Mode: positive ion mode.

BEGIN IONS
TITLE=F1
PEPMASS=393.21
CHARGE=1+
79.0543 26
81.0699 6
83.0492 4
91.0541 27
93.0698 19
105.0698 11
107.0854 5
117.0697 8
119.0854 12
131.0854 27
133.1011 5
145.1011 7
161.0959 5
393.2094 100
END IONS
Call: Fragments with one fitting formula: 131.0854 C10H11+, 119.0854 C9H11+, 117.0697 C9H9+, 107.0854 C8H11+, 105.0698 C8H9+, 93.0698 C7H9+, 91.0541 C7H7+, 83.0492 C5H7O+, 81.0699 C6H9+, 79.0543 C6H7+. Often a marker: 91.0541 (benzyl or tropylium); isomers are possible. No confident formula. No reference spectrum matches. tR 6.8 min.

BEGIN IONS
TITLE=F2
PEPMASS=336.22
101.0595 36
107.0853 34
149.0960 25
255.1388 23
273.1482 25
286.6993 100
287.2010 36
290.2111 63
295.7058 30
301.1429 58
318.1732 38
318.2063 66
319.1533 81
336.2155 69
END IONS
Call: Reads as calcium adduct ion (CaC18H34NO2+). tR 6.8 min.

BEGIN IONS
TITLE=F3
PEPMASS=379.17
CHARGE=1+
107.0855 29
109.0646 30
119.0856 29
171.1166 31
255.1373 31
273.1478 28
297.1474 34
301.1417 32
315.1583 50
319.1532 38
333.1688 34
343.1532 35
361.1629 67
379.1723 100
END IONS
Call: Reads as calcium adduct ion (CaC15H33NO5S+). tR 6.8 min.
